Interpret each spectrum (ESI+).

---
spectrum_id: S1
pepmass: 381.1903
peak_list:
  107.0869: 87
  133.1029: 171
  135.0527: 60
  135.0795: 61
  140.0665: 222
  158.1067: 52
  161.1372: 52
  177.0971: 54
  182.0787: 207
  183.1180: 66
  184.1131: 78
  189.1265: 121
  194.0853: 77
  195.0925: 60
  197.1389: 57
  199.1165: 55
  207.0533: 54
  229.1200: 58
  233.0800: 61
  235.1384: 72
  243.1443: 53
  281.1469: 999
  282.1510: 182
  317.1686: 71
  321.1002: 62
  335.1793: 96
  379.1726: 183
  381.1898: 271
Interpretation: Best ion formula, uncertain: C20H29O7+. A better scan would help confirm this. tR 207 s.

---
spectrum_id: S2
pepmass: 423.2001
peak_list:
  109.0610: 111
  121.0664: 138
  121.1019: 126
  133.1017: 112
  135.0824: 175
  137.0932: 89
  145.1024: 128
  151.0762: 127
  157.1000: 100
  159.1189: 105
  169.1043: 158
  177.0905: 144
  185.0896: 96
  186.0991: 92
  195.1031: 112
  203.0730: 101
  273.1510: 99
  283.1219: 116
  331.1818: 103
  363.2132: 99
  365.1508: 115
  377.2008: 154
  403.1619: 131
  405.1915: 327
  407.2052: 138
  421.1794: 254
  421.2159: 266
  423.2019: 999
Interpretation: Ion formula C22H31O8+; adduct and structure open. tR 214 s.

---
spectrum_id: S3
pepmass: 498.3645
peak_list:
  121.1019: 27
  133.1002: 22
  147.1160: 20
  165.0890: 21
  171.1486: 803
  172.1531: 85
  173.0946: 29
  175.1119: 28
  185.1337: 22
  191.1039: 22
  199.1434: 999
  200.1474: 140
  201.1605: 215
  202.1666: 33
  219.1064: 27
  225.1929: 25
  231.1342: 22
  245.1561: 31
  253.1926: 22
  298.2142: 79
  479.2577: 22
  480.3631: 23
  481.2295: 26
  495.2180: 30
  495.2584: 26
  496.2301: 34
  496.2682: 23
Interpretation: Ion C25H48N5O5+, likely [M+H]+ of C25H47N5O5; structure open. Class: Carboxylic acids and derivatives. tR 223 s.
Chance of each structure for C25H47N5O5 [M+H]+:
- CC(C)C(C=O)NC(=O)C(NC(=O)C(NC(=O)C(NC(=O)C(N)C(C)C)C(C)C)C(C)C)C(C)C (in silico) (12%)
- other (88%)
Annotated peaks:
- 201.1605 C10H21N2O2+
- 199.1434 C10H19N2O2+
- 171.1486 C9H19N2O+

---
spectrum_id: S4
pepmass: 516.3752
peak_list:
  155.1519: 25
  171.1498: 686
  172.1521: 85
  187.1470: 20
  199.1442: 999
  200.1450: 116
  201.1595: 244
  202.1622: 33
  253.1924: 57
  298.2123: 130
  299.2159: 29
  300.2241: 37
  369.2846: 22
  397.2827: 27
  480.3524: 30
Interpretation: Best ion formula, uncertain: C25H50N5O6+. Another ion of the same compound would help confirm this. tR 224 s.
Annotated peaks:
- 298.2123 C15H28N3O3+
- 201.1595 C10H21N2O2+
- 199.1442 C10H19N2O2+
- 171.1498 C9H19N2O+

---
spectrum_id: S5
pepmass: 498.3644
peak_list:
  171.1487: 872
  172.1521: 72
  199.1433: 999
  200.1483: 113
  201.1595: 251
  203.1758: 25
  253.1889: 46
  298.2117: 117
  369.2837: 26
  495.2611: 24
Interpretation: Ion C25H48N5O5+, likely [M+H]+ of C25H47N5O5; structure open. Class: Carboxylic acids and derivatives. tR 226 s.
Chance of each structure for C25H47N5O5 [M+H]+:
- CC(C)C(C=O)NC(=O)C(NC(=O)C(NC(=O)C(NC(=O)C(N)C(C)C)C(C)C)C(C)C)C(C)C (in silico) (12%)
- other (88%)
Annotated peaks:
- 298.2117 C15H28N3O3+
- 201.1595 C10H21N2O2+
- 199.1433 C10H19N2O2+
- 171.1487 C9H19N2O+

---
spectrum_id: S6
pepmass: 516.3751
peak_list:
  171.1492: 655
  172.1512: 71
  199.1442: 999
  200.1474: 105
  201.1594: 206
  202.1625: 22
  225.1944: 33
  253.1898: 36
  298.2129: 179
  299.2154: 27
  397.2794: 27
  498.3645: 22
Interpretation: Best ion formula, uncertain: C25H50N5O6+. Another ion of the same compound would help confirm this. tR 227 s.
Annotated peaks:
- 298.2129 C15H28N3O3+
- 201.1594 C10H21N2O2+
- 199.1442 C10H19N2O2+
- 171.1492 C9H19N2O+

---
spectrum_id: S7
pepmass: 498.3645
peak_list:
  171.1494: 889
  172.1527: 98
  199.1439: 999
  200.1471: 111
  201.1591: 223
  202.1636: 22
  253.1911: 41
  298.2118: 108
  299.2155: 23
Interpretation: Ion C25H48N5O5+, likely [M+H]+ of C25H47N5O5; structure open. Class: Carboxylic acids and derivatives. tR 232 s.
Chance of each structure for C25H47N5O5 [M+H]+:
- CC(C)C(C=O)NC(=O)C(NC(=O)C(NC(=O)C(NC(=O)C(N)C(C)C)C(C)C)C(C)C)C(C)C (in silico) (12%)
- other (88%)
Annotated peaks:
- 298.2118 C15H28N3O3+
- 253.1911 C14H25N2O2+
- 201.1591 C10H21N2O2+
- 199.1439 C10H19N2O2+
- 171.1494 C9H19N2O+

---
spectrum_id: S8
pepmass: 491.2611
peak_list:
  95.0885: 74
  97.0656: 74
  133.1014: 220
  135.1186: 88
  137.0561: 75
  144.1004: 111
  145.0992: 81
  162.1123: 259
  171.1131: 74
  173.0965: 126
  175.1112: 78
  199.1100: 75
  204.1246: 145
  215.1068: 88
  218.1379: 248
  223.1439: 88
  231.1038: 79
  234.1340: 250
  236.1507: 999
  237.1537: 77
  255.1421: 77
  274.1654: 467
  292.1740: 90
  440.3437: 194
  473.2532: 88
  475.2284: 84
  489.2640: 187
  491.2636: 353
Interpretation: Best ion formula, uncertain: C27H39O8+. A better scan would help confirm this. Much of the strong signal is not assigned to this ion. tR 242 s.

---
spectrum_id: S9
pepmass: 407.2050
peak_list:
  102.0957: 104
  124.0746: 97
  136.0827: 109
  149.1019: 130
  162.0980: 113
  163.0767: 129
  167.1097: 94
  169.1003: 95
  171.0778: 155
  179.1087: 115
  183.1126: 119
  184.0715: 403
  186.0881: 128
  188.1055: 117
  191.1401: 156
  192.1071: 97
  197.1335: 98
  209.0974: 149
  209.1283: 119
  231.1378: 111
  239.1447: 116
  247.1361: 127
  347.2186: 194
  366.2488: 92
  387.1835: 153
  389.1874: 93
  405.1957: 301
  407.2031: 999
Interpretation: By mass alone: 169.1003 C13H13+. No formula scored well. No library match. tR 242 s.

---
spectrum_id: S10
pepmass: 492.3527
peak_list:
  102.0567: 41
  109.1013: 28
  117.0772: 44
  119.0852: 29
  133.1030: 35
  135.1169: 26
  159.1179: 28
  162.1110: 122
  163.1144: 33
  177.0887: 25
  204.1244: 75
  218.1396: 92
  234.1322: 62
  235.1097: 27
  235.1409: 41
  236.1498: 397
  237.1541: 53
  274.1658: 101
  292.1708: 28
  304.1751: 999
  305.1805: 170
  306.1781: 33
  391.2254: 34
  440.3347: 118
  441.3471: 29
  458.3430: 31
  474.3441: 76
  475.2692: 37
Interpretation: Ion C25H50NO8+, likely [M+H]+ of C25H49NO8; structure open. tR 243 s.
Annotated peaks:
- 474.3441 C25H48NO7+ (loss of H2O)
- 304.1751 C14H26NO6+ (loss of C11H24O2)
- 274.1658 C13H24NO5+
- 236.1498 C10H22NO5+
- 234.1322 C10H20NO5+
- 218.1396 C10H20NO4+

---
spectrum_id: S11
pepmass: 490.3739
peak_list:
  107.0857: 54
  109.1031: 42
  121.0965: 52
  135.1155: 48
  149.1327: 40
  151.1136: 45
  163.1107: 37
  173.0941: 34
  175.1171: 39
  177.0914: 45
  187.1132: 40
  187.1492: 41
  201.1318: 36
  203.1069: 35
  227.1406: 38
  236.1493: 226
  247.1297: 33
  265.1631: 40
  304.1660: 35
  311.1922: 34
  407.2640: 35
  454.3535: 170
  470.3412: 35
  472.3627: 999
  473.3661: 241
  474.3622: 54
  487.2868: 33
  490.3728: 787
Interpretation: Best ion formula, uncertain: C26H52NO7+. tR 257 s.
Annotated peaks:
- 490.3728 C26H52NO7+ (precursor)
- 472.3627 C26H50NO6+ (loss of H2O)
- 454.3535 C26H48NO5+ (loss of 2 H2O)
- 236.1493 C10H22NO5+
- 177.0914 C11H13O2+
- 107.0857 C8H11+

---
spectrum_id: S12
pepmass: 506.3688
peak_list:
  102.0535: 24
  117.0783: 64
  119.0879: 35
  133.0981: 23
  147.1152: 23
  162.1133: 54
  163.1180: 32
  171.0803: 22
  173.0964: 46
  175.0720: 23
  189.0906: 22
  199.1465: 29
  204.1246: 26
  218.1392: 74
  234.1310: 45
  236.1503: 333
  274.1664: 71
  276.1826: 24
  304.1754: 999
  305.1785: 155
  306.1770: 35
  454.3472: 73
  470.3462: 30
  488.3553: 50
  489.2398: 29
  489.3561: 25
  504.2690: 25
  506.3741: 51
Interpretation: No formula scored well. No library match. tR 258 s.

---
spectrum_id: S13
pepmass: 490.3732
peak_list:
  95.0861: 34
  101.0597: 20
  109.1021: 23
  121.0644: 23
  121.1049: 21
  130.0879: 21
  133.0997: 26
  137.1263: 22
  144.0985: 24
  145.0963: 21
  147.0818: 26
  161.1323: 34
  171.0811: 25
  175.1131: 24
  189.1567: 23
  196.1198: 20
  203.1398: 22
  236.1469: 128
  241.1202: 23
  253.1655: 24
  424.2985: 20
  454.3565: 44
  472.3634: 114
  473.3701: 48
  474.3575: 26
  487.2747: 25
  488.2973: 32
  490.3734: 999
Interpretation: Neutral losses: H2O to 472.3634. By mass alone: 161.1323 C12H17+, 145.0963 C6H13N2O2+, 101.0597 C5H9O2+, 95.0861 C7H11+. No formula scored well. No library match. tR 259 s.

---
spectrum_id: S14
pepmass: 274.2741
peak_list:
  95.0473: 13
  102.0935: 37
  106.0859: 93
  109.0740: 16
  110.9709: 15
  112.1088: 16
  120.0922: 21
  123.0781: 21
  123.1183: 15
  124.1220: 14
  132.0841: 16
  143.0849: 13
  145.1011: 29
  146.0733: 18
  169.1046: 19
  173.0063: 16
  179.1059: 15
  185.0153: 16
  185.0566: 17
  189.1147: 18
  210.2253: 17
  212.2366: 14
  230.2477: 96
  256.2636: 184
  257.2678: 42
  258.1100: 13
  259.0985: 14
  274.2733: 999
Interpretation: Ion formula C16H36NO2+; adduct and structure open. tR 296 s.
Chance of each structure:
- Palmitic acid, CCCCCCCCCCCCCCCC(=O)O as [M+NH4]+ (25%)
- Lauryldiethanolamine, CCCCCCCCCCCCN(CCO)CCO as [M+H]+ (12%)
- other (63%)
Annotated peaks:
- 274.2733 C16H36NO2+ (precursor)
- 256.2636 C16H34NO+ (loss of H2O)
- 230.2477 C14H32NO+ (loss of C2H4O)
- 212.2366 C14H30N+ (loss of C2H6O2)
- 106.0859 C4H12NO2+ (loss of C12H24)

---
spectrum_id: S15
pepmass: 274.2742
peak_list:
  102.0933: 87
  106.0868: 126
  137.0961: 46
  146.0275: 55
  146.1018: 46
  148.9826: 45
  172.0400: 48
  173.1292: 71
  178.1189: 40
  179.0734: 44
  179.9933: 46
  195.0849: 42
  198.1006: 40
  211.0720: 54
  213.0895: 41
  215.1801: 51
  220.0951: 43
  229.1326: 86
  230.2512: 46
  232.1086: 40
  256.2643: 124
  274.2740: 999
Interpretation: Ion formula C16H36NO2+; adduct and structure open. tR 297 s.

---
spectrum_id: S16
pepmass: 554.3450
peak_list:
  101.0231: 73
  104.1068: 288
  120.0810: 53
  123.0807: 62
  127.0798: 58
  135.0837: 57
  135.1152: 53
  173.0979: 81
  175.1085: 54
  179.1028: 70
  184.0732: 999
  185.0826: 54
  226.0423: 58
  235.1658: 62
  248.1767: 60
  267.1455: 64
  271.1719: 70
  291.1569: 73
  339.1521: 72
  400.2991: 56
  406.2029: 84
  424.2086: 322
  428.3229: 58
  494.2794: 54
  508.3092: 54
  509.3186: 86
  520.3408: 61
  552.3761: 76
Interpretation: Best ion formula, uncertain: C26H53NO9P+. Class: Glycerophospholipids. tR 317 s.
Annotated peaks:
- 424.2086 C18H35NO8P+ (loss of C8H18O)
- 400.2991 C22H43NO3P+ (loss of C4H10O6)
- 184.0732 C5H15NO4P+
- 123.0807 C8H11O+
- 120.0810 C8H10N+
- 104.1068 C5H14NO+
- 101.0231 C4H5O3+

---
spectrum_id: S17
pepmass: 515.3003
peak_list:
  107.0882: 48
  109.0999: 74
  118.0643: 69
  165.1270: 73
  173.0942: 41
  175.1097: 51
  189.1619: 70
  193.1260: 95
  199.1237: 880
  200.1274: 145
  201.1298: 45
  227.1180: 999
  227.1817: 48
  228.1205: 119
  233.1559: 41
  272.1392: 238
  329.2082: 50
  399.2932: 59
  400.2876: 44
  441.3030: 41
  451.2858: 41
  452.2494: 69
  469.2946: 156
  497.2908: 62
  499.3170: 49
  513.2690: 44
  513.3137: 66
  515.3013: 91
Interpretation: Ion formula C30H43O7+; adduct and structure open. A better scan would help confirm this. Much of the strong signal is not assigned to this ion. tR 321 s.

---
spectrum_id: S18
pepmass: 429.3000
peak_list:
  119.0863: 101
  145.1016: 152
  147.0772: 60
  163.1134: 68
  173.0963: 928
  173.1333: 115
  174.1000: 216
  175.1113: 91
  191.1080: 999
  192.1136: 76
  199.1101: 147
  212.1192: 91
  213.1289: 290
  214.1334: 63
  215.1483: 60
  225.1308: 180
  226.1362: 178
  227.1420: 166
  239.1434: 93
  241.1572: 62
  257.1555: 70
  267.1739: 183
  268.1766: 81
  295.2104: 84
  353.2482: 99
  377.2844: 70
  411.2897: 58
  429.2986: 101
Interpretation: Best ion formula, uncertain: C27H41O4+. A better scan would help confirm this. tR 338 s.

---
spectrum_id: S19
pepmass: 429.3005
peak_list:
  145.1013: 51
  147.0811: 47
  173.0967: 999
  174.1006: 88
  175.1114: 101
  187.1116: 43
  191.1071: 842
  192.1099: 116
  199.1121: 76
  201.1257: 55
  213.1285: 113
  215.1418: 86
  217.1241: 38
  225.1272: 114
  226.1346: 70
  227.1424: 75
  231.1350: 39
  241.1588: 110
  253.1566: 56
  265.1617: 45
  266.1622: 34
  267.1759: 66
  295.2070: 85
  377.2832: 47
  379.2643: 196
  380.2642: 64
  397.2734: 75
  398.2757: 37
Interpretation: Ion C27H41O4+, likely [M+H]+ of C27H40O4; structure open. Class: Steroids and steroid derivatives. tR 339 s.
Annotated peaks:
- 397.2734 C26H37O3+ (loss of CH4O)
- 379.2643 C26H35O2+ (loss of CH6O2)
- 241.1588 C17H21O+ (loss of C10H20O3)
- 227.1424 C16H19O+
- 225.1272 C16H17O+
- 215.1418 C15H19O+
- 199.1121 C14H15O+
- 191.1071 C12H15O2+
- 187.1116 C13H15O+
- 175.1114 C12H15O+
- 173.0967 C12H13O+
- 147.0811 C10H11O+
- 145.1013 C11H13+

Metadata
Organism: Atta texana
Mass spectrometer: maXis
Run details: method: C18 reversed phase LC, maXis Q-TOF, ESI positive; setting: trash location TT; extract: dichloromethane-methanol (2:1); material: ant trash material
Project: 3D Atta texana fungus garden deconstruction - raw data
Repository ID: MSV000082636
